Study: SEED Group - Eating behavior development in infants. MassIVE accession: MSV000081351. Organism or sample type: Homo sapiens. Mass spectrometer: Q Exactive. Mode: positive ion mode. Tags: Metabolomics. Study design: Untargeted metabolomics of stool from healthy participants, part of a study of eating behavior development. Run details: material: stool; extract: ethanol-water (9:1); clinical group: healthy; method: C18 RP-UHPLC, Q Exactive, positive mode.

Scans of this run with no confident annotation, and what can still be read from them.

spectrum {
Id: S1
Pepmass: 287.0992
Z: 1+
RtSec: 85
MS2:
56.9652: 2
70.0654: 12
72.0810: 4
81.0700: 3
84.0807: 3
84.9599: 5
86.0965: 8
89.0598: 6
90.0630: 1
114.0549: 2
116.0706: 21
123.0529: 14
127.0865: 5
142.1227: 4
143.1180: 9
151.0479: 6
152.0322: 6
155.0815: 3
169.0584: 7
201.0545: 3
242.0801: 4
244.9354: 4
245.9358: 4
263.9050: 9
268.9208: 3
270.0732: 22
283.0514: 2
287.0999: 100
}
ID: Tentatively Phenylacetylglutamine, NC(=O)CCC(NC(=O)Cc1ccccc1)C(=O)O (C13H16N2O4, [M+Na]+). Likely class: Carboxylic acids and derivatives. (p = 0.58).
Fragment ions: 70.0654: C4H8N+; 72.0810: C4H10N+; 81.0700: C6H9+; 84.0807: C5H10N+; 86.0965: C5H12N+; 89.0598: C4H9O2+; 114.0549: C5H8NO2+; 116.0706: C5H10NO2+; 123.0529: C4H8N2NaO+; 127.0865: C6H11N2O+; 151.0479: C5H8N2NaO2+; 152.0322: C5H7NNaO3+; 155.0815: C7H11N2O2+; 169.0584: C5H10N2NaO3+; 201.0545: C12H9O3+ (CH7N2NaO lost); 270.0732: C13H13NNaO4+ (NH3 lost); 287.0999: C13H16N2NaO4+ (precursor)
Ranked candidates for C13H16N2O4 [M+Na]+: Phenylacetylglutamine, NC(=O)CCC(NC(=O)Cc1ccccc1)C(=O)O: 0.58; something else: 0.42

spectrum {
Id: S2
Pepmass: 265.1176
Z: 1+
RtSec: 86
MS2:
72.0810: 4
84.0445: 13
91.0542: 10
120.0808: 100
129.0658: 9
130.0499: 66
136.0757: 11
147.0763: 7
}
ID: Likely Phenylacetylglutamine, NC(=O)CCC(NC(=O)Cc1ccccc1)C(=O)O (C13H16N2O4, [M+H]+). Likely class: Carboxylic acids and derivatives. (p = 0.83).
Fragment ions: 72.0810: C4H10N+; 84.0445: C4H6NO+; 91.0542: C7H7+ benzyl/tropylium; 120.0808: C8H10N+; 129.0658: C5H9N2O2+; 130.0499: C5H8NO3+ (piece *C(CCC(N)=O)C(=O)O); 136.0757: C8H10NO+ (piece *NC(=O)Cc1ccccc1); 147.0763: C5H11N2O3+ (piece *NC(CCC(N)=O)C(=O)O)
Ranked candidates for C13H16N2O4 [M+H]+: Phenylacetylglutamine, NC(=O)CCC(NC(=O)Cc1ccccc1)C(=O)O: 0.83; something else: 0.17

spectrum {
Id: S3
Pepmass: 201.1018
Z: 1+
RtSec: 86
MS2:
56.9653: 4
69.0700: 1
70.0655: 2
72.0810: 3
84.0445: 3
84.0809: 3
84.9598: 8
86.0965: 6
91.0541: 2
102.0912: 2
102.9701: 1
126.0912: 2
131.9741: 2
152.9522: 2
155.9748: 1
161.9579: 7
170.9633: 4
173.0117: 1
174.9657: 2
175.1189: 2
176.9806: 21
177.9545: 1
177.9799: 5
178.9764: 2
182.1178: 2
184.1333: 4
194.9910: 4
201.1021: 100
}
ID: Ion formula probably C12H13N2O+. Possibly formed in the source.

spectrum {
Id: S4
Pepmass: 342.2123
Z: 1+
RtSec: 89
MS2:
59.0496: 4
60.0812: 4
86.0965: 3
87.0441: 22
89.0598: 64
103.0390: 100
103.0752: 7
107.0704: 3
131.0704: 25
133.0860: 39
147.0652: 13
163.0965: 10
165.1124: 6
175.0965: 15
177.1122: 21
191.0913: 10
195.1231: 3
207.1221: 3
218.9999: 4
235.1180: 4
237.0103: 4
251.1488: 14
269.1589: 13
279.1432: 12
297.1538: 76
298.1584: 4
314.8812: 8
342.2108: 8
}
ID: Tentatively CCOC(=O)COCCOCCOCCOCCOCCO or a related isomer (C14H28O8, [M+NH4]+). (p = 0.51).
Fragment ions: 87.0441: C4H7O2+; 89.0598: C4H9O2+; 103.0390: C4H7O3+; 103.0752: C5H11O2+; 131.0704: C6H11O3+; 147.0652: C6H11O4+; 163.0965: C7H15O4+; 165.1124: C7H17O4+; 175.0965: C8H15O4+; 177.1122: C8H17O4+; 251.1488: C11H23O6+ (C3H9NO2 lost); 269.1589: C11H25O7+ (C3H7NO lost); 279.1432: C12H23O7+ (C2H9NO lost); 297.1538: C12H25O8+ (C2H7N lost); 342.2108: C14H32NO8+ (precursor)
Ranked candidates for C14H28O8 [M+NH4]+: CCOC(=O)COCCOCCOCCOCCOCCO: 0.42; something else: 0.58

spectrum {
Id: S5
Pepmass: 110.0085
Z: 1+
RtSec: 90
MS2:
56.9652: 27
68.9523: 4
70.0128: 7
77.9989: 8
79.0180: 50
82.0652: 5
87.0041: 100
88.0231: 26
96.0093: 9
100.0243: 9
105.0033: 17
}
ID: Likely magnesium adduct ion: MgC3H4NO2+. (p = 0.94)

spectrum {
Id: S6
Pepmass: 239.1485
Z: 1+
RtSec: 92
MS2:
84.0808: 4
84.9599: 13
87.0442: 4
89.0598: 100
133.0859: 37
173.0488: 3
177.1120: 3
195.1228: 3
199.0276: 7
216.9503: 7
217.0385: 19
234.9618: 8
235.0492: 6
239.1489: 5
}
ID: Likely pentaethylene glycol, OCCOCCOCCOCCOCCO (C10H22O6, [M+H]+). (p = 0.84).
Fragment ions: 89.0598: C4H9O2+ (piece *CCOCCO); 239.1489: C10H23O6+ (precursor)
Ranked candidates for C10H22O6 [M+H]+: pentaethylene glycol, OCCOCCOCCOCCOCCO: 0.84; something else: 0.16

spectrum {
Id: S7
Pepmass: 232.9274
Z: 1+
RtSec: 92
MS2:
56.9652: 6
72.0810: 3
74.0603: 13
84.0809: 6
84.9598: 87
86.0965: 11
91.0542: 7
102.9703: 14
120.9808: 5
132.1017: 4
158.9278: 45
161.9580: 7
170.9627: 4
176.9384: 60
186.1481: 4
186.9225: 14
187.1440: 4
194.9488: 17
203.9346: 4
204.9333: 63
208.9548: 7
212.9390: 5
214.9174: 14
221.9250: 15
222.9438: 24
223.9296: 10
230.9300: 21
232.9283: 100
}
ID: Likely inorganic or metal-containing ion. (p = 0.80)

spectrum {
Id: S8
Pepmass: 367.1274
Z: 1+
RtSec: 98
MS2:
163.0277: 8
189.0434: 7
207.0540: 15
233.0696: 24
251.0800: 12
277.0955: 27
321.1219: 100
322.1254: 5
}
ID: Candidate ion formulas, none certain: C12H23N4O7S+ (92% of fragment height); C16H25NaO6P+ (89% of fragment height). Mass differences fit CH2O2 to 321.1219.

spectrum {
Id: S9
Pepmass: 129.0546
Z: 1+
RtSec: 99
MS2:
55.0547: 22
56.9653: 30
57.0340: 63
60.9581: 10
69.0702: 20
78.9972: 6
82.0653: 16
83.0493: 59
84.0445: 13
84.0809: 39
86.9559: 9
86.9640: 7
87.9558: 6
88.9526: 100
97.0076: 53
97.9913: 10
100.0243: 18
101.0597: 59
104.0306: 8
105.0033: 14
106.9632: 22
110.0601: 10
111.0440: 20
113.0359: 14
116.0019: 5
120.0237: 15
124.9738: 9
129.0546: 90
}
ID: Mass differences fit H2O to 111.0440, CO to 101.0597, CH2O2 to 83.0493, C2H2O3 to 55.0547. Fragments with one fitting formula: 111.0440 C6H7O2+, 101.0597 C5H9O2+, 84.0445 C4H6NO+, 83.0493 C5H7O+, 69.0702 C5H9+, 57.0340 C3H5O+, 55.0547 C4H7+.

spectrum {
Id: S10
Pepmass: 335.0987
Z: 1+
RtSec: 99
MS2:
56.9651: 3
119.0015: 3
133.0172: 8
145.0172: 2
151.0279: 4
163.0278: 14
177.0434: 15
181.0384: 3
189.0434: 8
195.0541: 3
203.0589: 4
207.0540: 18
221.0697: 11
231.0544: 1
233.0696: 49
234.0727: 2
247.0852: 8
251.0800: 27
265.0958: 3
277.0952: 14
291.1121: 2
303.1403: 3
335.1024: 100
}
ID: Likely metal adduct ion. (p = 0.61)

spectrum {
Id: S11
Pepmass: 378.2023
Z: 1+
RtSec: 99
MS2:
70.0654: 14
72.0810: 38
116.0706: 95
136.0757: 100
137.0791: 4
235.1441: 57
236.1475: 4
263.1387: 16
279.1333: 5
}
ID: Tentatively Tyr-Val-Pro, CC(C)C(NC(=O)C(N)Cc1ccc(O)cc1)C(=O)N1CCCC1C(=O)O or a related isomer (C19H27N3O5, [M+H]+). Likely class: Carboxylic acids and derivatives. (p = 0.52).
Fragment ions: 70.0654: C4H8N+; 72.0810: C4H10N+; 116.0706: C5H10NO2+; 136.0757: C8H10NO+; 235.1441: C13H19N2O2+; 263.1387: C14H19N2O3+; 279.1333: C14H19N2O4+ (C5H9NO lost)
Ranked candidates for C19H27N3O5 [M+H]+: Val-Tyr-Pro, CC(C)C(N)C(=O)NC(Cc1ccc(O)cc1)C(=O)N1CCCC1C(=O)O: 0.27; Tyr-Val-Pro, CC(C)C(NC(=O)C(N)Cc1ccc(O)cc1)C(=O)N1CCCC1C(=O)O: 0.20; something else: 0.53

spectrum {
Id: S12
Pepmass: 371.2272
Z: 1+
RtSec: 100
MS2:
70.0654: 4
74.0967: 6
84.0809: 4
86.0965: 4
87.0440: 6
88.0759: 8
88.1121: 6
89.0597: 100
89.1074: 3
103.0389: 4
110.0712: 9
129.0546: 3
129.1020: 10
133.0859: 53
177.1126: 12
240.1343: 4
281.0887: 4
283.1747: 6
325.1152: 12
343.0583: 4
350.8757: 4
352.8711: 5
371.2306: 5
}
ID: Likely Octaethylene glycol, OCCOCCOCCOCCOCCOCCOCCOCCO (C16H34O9, [M+H]+). (p = 0.81).
Fragment ions: 87.0440: C4H7O2+; 89.0597: C4H9O2+ (piece *CCOCCO); 103.0389: C4H7O3+; 177.1126: C8H17O4+ (piece *CCOCCOCCOCCO); 283.1747: C12H27O7+ (piece *OCCOCCOCCOCCOCCOCCO); 371.2306: C16H35O9+ (precursor)
Ranked candidates for C16H34O9 [M+H]+: Octaethylene glycol, OCCOCCOCCOCCOCCOCCOCCOCCO: 0.81; something else: 0.19

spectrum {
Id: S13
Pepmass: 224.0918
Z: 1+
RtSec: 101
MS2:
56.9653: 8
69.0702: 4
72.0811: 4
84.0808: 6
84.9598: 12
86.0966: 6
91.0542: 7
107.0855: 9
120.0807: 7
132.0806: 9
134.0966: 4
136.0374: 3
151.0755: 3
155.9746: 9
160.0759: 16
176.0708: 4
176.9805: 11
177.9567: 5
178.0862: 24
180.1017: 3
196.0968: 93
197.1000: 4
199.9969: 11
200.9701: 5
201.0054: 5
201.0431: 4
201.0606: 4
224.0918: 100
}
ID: Ion C11H14NO4+, likely [M+H]+ of C11H13NO4; structure open. (p = 0.80).
Fragment ions: 84.0808: C5H10N+; 91.0542: C7H7+; 107.0855: C8H11+; 120.0807: C8H10N+; 132.0806: C9H10N+ (C2H4O4 lost); 134.0966: C9H12N+ (C2H2O4 lost); 160.0759: C10H10NO+ (CH2O2 + H2O lost); 176.0708: C10H10NO2+ (CH4O2 lost); 178.0862: C10H12NO2+ (CH2O2 lost); 196.0968: C10H14NO3+ (CO lost); 224.0918: C11H14NO4+ (precursor)

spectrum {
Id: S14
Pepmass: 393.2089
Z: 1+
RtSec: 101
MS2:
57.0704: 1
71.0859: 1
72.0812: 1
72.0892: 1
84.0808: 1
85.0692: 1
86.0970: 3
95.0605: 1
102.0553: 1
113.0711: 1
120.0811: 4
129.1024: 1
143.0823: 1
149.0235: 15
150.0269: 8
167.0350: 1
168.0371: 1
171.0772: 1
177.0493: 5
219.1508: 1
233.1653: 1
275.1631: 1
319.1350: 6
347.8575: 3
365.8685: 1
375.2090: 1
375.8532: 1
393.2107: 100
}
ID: Fragments with one fitting formula: 129.1024 C6H13N2O+, 120.0811 C8H10N+, 102.0553 C4H8NO2+, 95.0605 C5H7N2+, 86.0970 C5H12N+, 84.0808 C5H10N+, 72.0812 C4H10N+, 71.0859 C5H11+, 57.0704 C4H9+. Commonly read as 120.0811 (phenylalanine immonium), 86.0970 (leucine or isoleucine immonium), though other structures fit.

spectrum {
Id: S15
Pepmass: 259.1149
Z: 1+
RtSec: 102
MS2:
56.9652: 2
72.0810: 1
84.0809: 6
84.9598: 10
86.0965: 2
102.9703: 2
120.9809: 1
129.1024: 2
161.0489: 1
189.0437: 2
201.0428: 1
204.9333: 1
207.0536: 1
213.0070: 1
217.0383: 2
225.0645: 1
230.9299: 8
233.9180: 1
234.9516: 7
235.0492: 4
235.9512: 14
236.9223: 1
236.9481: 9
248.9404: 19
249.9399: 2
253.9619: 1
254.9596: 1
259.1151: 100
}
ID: Likely inorganic or metal-containing ion. (p = 0.80)

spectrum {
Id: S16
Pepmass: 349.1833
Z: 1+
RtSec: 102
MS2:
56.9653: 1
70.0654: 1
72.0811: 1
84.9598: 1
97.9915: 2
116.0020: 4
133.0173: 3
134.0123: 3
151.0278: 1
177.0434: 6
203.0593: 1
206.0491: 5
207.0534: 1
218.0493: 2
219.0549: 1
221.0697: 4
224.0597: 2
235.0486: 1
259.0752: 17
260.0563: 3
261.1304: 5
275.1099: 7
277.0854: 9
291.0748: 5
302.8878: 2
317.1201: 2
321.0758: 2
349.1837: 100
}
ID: Likely calcium adduct ion: CaC14H33N2O3S+. (p = 0.54)

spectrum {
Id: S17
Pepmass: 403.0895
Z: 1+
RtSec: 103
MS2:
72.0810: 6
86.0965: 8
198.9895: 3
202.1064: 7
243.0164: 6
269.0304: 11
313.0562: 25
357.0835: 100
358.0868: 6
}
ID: Candidate ion formulas, none certain: C12H20N4NaO8S+ (92% of fragment height). Mass differences fit CH2O2 to 357.0835. Fragments with one fitting formula: 86.0965 C5H12N+, 72.0810 C4H10N+.

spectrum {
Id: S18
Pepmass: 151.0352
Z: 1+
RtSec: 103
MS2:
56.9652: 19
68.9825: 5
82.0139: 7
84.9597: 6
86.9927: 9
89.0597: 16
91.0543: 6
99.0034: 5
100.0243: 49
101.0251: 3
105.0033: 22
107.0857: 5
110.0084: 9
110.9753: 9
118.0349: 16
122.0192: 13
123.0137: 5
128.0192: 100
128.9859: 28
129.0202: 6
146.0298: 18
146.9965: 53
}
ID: Likely magnesium adduct ion: MgC5H7N2O2+. A better scan would help confirm this. (p = 0.77)

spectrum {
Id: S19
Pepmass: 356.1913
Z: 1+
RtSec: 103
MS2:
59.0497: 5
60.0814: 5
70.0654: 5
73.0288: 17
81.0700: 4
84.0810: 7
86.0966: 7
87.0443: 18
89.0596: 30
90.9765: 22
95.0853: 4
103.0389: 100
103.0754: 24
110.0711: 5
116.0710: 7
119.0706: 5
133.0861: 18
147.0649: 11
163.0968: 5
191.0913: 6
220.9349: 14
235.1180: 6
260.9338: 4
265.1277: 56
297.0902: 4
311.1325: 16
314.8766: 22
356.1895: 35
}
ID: Ion formula probably C14H30NO9+. (p = 0.68).
Fragment ions: 59.0497: C3H7O+; 73.0288: C3H5O2+; 81.0700: C6H9+; 87.0443: C4H7O2+; 89.0596: C4H9O2+; 95.0853: C7H11+; 103.0389: C4H7O3+; 103.0754: C5H11O2+; 119.0706: C5H11O3+; 147.0649: C6H11O4+; 163.0968: C7H15O4+; 191.0913: C8H15O5+; 235.1180: C10H19O6+; 265.1277: C11H21O7+ (C3H9NO2 lost); 311.1325: C12H23O9+ (C2H7N lost); 356.1895: C14H30NO9+ (precursor)
Ranked candidates for C14H26O9 [M+NH4]+: CCOC(=O)COCCOCCOCCOCCOCC(=O)O: 0.11; something else: 0.89
